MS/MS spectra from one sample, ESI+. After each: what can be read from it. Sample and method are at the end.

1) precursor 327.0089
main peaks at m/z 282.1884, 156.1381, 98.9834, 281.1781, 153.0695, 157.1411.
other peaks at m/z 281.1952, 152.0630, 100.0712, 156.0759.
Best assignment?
Formula: undetermined. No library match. tR 13.9 min.

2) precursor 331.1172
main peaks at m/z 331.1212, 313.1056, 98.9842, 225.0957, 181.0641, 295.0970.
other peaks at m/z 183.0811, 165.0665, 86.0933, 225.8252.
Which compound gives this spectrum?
Losses from the precursor: 2 H2O to 295.0970. Formula: undetermined. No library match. tR 14.0 min.

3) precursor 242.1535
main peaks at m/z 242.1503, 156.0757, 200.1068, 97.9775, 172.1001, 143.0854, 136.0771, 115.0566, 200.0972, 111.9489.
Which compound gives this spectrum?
Losses from the precursor: C3H6 to 200.1068. By mass alone: 143.0854 C11H11+, 136.0771 C8H10NO+. Formula: undetermined. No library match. tR 13.9 min.

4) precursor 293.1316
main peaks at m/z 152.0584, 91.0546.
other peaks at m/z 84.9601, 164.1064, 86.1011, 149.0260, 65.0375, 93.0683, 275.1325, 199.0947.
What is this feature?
By mass alone: 91.0546 C7H7+. Candidate ion formulas, none certain: C15H21N2O2S+ 0.13. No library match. tR 14.2 min.

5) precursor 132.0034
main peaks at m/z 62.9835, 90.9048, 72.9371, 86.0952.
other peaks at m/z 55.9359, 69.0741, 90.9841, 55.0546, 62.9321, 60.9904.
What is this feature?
Reads as inorganic or metal-containing ion. tR 14.3 min.

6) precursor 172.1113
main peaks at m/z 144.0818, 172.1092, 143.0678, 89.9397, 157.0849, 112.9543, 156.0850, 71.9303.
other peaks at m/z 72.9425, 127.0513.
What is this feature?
By mass alone: 144.0818 C10H10N+. Formula: undetermined. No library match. tR 14.1 min.

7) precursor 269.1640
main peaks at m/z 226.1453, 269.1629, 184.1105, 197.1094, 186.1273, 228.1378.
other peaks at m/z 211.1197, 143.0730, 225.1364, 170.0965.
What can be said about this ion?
By mass alone: 170.0965 C12H12N+. Formula: undetermined. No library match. tR 14.1 min.

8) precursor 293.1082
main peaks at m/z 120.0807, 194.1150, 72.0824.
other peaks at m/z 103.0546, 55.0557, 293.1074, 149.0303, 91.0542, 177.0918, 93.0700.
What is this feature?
By mass alone: 120.0807 C8H10N+, 103.0546 C8H7+. Formula: undetermined. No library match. tR 14.3 min.

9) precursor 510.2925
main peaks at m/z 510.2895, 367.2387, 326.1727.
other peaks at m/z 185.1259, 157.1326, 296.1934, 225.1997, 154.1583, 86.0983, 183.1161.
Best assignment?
By mass alone: 154.1583 C10H20N+. Formula: undetermined. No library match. tR 14.0 min.

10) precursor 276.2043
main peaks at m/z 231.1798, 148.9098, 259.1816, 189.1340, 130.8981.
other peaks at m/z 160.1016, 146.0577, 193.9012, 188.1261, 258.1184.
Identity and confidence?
Formula: undetermined. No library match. tR 13.8 min.

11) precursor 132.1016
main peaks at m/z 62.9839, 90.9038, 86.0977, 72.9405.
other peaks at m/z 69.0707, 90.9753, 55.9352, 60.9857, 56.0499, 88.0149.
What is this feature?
C6H14NO2+; most likely C6H13NO2 as [M+H]+. No structure assigned. Some main peaks are unassigned, so the spectrum may be mixed. tR 14.2 min.

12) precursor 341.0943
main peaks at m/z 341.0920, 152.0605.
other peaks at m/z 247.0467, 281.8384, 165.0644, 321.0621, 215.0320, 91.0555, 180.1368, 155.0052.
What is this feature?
C19H18O4P+; most likely C19H17O4P as [M+H]+. No structure assigned. tR 14.0 min.

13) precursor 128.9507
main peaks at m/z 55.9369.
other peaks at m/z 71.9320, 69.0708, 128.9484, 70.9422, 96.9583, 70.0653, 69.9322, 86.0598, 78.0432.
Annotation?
Reads as inorganic or metal-containing ion. tR 13.9 min.

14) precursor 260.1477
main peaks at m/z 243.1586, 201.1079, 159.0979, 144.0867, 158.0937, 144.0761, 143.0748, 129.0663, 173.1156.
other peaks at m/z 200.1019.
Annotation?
Formula: undetermined. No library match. tR 13.8 min.

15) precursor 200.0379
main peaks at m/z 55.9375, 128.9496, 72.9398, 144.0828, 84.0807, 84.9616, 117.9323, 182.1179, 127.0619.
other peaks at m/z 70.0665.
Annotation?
Formula: undetermined. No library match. tR 14.1 min.

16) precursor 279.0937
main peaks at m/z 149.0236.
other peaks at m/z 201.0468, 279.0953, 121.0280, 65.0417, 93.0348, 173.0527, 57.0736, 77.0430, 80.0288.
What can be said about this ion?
Composition C18H16OP+; not identified further. Some main peaks are unassigned, so the spectrum may be mixed. tR 14.0 min.

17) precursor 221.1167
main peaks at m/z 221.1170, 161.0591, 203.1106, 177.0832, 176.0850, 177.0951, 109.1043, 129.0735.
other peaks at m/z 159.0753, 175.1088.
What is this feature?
Composition C13H17O3+; not identified further. Some main peaks are unassigned, so the spectrum may be mixed. tR 14.1 min.

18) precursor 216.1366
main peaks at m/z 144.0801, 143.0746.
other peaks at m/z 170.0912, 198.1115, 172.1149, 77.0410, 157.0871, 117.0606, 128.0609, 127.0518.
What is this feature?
By mass alone: 157.0871 C8H13O3+. Candidate ion formulas, none certain: C14H18NO+ 0.20. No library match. tR 14.1 min.

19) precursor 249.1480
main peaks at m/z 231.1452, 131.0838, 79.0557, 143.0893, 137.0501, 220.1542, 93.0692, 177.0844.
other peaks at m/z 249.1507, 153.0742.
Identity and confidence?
C15H21O3+; most likely C15H20O3 as [M+H]+. No structure assigned. Some main peaks are unassigned, so the spectrum may be mixed. tR 13.9 min.

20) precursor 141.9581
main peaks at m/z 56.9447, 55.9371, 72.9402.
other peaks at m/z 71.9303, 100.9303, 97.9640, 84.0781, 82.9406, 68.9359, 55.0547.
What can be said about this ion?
Reads as inorganic or metal-containing ion. tR 14.2 min.

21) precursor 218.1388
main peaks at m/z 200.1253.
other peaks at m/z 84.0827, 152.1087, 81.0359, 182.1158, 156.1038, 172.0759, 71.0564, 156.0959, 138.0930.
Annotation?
Tentative composition C10H20NO4+. The call may need more than this one scan. tR 14.1 min.

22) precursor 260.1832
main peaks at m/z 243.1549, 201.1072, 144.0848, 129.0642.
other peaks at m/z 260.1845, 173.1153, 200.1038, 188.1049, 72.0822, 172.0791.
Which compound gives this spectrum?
Tentative composition C16H23N2O+. What was isolated is the M+1 isotope of that ion. tR 13.9 min.

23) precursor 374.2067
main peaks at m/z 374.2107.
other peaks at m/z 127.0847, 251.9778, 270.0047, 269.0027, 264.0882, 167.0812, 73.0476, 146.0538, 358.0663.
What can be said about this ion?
Formula: undetermined. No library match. tR 14.1 min.

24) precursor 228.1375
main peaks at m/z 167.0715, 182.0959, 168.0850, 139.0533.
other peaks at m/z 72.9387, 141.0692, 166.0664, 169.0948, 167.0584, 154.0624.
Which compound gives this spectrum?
C15H18NO+; most likely C15H17NO as [M+H]+. No structure assigned. tR 14.1 min.

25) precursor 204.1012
main peaks at m/z 144.0792, 186.0909 [C12H12NO+ (H2O lost)], 143.0731 [C10H9N+•], 167.0722 [C12H9N+•], 115.0538 [C9H7+ (C3H7NO2 lost)].
other peaks at m/z 168.0806 [C12H10N+ (2 H2O lost)], 117.0567 [C8H7N+•], 117.0693 [C9H9+ (C3H5NO2 lost)], 142.0609, 127.0518.
Best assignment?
C12H14NO2+; most likely C12H13NO2 as [M+H]+. No structure assigned. tR 13.8 min.

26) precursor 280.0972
main peaks at m/z 150.0259, 149.0239 [C8H5O3+ (C9H9N lost)], 280.0997 [C17H14NO3+ (precursor)].
other peaks at m/z 121.0296 [C7H5O2+ (C10H9NO lost)], 202.0492 [C11H8NO3+ (C6H6 lost)], 65.0449, 219.9794, 157.9651, 178.9173, 201.0510.
What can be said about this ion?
Tentative composition C17H14NO3+. tR 14.2 min.

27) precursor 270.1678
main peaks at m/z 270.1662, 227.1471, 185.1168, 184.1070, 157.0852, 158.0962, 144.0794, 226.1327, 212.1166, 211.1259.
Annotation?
Composition C17H21N2O+; not identified further. What was isolated is the M+1 isotope of that ion. tR 14.1 min.

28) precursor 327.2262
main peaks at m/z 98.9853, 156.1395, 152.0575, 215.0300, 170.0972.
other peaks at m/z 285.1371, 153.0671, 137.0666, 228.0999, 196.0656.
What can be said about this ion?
By mass alone: 156.1395 C9H18NO+. Formula: undetermined. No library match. tR 13.8 min.

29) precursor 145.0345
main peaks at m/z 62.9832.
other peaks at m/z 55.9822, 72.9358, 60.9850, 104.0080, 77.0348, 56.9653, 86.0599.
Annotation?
Reads as inorganic or metal-containing ion. tR 14.0 min.

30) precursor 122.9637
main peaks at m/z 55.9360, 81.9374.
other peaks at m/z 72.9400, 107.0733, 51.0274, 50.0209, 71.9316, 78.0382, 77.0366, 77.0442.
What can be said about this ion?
Reads as inorganic or metal-containing ion. tR 13.9 min.

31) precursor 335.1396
main peaks at m/z 289.1320 [C19H17N2O+ (CH2O2 lost)], 335.1406 [C20H19N2O3+ (precursor)], 302.1058 [C19H14N2O2+•], 237.1006, 245.1039 [C14H15NO3+•].
other peaks at m/z 108.0820 [C7H10N+], 274.1126, 259.0904, 206.0805 [C11H12NO3+ (C9H7N lost)], 273.0937.
What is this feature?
C20H19N2O3+; most likely C20H18N2O3 as [M+H]+. No structure assigned. tR 14.3 min.

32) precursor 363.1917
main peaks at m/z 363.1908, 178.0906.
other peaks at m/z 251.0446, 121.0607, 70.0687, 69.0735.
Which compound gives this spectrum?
Tentative composition C19H27N2O5+. tR 14.3 min.

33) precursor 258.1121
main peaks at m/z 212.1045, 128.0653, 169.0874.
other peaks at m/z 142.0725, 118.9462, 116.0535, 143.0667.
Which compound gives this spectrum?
Tentative composition C15H16NO3+. tR 14.0 min.

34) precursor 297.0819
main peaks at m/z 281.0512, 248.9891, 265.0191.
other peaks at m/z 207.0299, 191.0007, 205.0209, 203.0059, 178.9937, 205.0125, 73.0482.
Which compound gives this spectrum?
Reads as siloxane background ion. tR 14.0 min.

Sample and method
Source given for the study: vinegar
Mass spectrometer: Agilent 5977B,  TripleTOF5600
Material: commercial vinegar
Project: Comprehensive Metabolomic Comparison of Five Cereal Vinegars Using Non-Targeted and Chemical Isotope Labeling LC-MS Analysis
Keywords: GC-MS, LC-MS
Accession: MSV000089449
